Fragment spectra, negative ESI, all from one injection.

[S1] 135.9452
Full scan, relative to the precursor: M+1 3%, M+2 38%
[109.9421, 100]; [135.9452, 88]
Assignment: Likely inorganic or metal-containing ion. Estimated probability 0.80. RT 640 s. Energy setting: 77.

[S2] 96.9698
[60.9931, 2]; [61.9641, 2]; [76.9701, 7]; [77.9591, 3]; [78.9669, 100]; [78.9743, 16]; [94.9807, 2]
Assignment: Likely inorganic or metal-containing ion. Estimated probability 0.80. The spectrum may be mixed. RT 640 s. Energy setting: 77.

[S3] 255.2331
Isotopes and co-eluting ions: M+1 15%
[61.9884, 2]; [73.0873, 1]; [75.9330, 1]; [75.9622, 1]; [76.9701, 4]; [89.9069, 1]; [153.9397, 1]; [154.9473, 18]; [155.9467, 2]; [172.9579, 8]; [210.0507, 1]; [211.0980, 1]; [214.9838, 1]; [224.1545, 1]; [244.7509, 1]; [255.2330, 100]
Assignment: Ion formula C16H31O2-; adduct and structure open. RT 640 s. Energy setting: 77.

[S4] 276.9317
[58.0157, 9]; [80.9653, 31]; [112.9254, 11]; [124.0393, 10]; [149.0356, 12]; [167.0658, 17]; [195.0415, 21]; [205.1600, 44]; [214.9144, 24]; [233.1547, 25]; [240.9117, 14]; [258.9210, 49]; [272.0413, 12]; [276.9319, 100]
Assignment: Likely inorganic or metal-containing ion. Estimated probability 0.80. RT 641 s. Energy setting: 77.

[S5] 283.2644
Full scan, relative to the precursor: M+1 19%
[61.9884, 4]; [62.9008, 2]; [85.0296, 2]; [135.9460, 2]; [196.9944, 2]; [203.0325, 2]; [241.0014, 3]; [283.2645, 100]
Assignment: Ion formula probably C18H35O2-. RT 641 s. Energy setting: 77.

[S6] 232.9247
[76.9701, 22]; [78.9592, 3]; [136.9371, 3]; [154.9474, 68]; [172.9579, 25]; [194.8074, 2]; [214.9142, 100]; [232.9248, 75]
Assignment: Likely inorganic or metal-containing ion. Estimated probability 0.80. The spectrum may be mixed. RT 641 s. Energy setting: 77.

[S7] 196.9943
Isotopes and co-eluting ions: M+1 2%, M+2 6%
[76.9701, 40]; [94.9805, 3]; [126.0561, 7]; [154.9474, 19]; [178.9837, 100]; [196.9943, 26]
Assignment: Likely inorganic or metal-containing ion. Estimated probability 0.80. RT 641 s. Energy setting: 77.

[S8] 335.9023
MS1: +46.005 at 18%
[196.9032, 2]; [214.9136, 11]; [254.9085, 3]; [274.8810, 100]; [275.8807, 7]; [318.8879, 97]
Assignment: Likely inorganic or metal-containing ion. Estimated probability 0.80. RT 642 s. Energy setting: 77.

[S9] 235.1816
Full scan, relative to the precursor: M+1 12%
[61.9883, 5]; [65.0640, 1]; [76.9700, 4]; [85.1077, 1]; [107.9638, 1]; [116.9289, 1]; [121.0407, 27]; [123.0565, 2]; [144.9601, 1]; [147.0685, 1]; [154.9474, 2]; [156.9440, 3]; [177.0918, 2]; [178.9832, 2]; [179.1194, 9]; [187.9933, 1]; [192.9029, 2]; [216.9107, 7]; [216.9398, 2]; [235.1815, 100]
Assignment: Losses from the precursor: C4H8 to 179.1194. Low-mass fragments fit 123.0565 C6H7N2O-. Ranked ion formulas (unconfirmed): C14H23N2O- 0.34. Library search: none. RT 642 s. Energy setting: 77.

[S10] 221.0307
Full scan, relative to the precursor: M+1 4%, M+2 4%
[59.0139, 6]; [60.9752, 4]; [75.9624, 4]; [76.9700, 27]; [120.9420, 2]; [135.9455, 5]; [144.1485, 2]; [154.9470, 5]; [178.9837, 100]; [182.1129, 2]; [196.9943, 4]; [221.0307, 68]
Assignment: Likely inorganic or metal-containing ion. Estimated probability 0.80. RT 642 s. Energy setting: 77.

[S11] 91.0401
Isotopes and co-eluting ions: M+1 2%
[41.0034, 2]; [43.0190, 2]; [44.9982, 33] [CHO2- loss of C2H6O]; [58.0061, 19]; [59.0139, 100] [C2H3O2- loss of CH4O]; [71.0139, 13]; [72.9931, 19]; [89.0245, 33]; [91.0401, 35] [C3H7O3- precursor]
Assignment: [M-H]- of C3H8O3; best candidate, uncertain: Glycerol, OCC(O)CO. Class: Organooxygen compounds. Estimated probability 0.67. RT 642 s. Energy setting: 77.
Candidates for C3H8O3 [M-H]-, with the chance of each: Glycerol, OCC(O)CO, p=67%; none of these, p=33%

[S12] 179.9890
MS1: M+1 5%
[41.9985, 2] [CNO-]; [61.9884, 2]; [68.9958, 28] [CF3-]; [146.9799, 1]; [179.9891, 100] [C3F6NO- precursor]
Assignment: Ion C3F6NO-, likely [M-H]- of C3HF6NO; structure open. Estimated probability 0.79. RT 642 s. Energy setting: 77.
Candidates for C3HF6NO [M-H]-, with the chance of each: N-(1,1,1,3,3,3-hexafluoropropan-2-ylidene)hydroxylamine, ON=C(C(F)(F)F)C(F)(F)F, p=29%; 2,2,2-trifluoro-N-(trifluoromethyl)acetamide, O=C(NC(F)(F)F)C(F)(F)F, p=28%; none of these, p=43%

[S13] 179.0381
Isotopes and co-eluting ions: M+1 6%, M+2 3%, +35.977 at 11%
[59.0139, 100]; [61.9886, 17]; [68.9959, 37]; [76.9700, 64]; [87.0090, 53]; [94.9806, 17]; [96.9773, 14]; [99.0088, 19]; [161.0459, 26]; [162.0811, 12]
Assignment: Ranked ion formulas (unconfirmed): C6H11O4S- 0.94. Assuming C6H11O4S-: assigned ions: 99.0088 C4H3O3-, 94.9806 CH3O3S-, 87.0090 C3H3O3-, 76.9700 CHO2S-, 59.0139 C2H3O2-. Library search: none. RT 642 s. Energy setting: 77.

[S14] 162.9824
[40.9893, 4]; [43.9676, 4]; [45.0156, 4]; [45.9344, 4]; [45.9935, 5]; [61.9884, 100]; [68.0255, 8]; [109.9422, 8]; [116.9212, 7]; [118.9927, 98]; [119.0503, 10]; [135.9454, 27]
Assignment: Ion formula probably C3F5O2-. This spectrum alone may not be enough to confirm it. Much of the strong signal is not assigned to this ion. The spectrum may be mixed. RT 642 s. Energy setting: 77.

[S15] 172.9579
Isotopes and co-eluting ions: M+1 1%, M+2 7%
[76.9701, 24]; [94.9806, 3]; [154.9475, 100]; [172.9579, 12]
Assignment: Likely inorganic or metal-containing ion. Estimated probability 0.80. RT 643 s. Energy setting: 77.

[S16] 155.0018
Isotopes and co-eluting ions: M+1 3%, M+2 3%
[59.0138, 100] [C2H3O2- loss of CH4O3S]; [76.9701, 28] [CHO2S- loss of C2H6O3]; [85.0044, 3]; [94.9805, 5] [CH3O3S- loss of C2H4O2]
Assignment: Ion formula probably C3H7O5S-. This spectrum alone may not be enough to confirm it. Estimated probability 0.84. RT 643 s. Energy setting: 77.
Candidates for C3H8O5S [M-H]-, with the chance of each: LLQ, O=S(=O)(O)CC(O)CO, p=45%; 2,2-dihydroxypropane-1-sulfonic acid, CC(O)(O)CS(=O)(=O)O, p=3%; none of these, p=52%

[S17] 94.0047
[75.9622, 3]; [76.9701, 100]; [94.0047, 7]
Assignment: Likely inorganic or metal-containing ion. Estimated probability 0.80. RT 643 s. Energy setting: 77.

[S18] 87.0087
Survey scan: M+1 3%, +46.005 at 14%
[59.0138, 8] [C2H3O2- loss of CO]; [66.0771, 6]; [87.0088, 100] [C3H3O3- precursor]
Assignment: Ion formula C3H3O3-; adduct and structure open. A better scan would help confirm this. Estimated probability 0.96. RT 643 s. Energy setting: 77.

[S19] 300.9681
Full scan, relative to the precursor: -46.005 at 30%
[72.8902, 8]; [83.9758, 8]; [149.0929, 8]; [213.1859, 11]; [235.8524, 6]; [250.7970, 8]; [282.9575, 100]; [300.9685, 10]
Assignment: Likely inorganic or metal-containing ion. Estimated probability 0.65. RT 643 s. Energy setting: 77.

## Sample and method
Species: Mus musculus
Acquired on: Thermo orbitrap exploris 240
Preparation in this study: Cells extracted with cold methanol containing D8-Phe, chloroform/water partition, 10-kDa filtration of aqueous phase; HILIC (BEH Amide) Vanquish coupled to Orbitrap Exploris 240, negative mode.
Genotype: MBC knockout
Time: 24 h
Treatment: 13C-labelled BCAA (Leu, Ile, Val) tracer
Material: differentiated brown adipocytes
Sample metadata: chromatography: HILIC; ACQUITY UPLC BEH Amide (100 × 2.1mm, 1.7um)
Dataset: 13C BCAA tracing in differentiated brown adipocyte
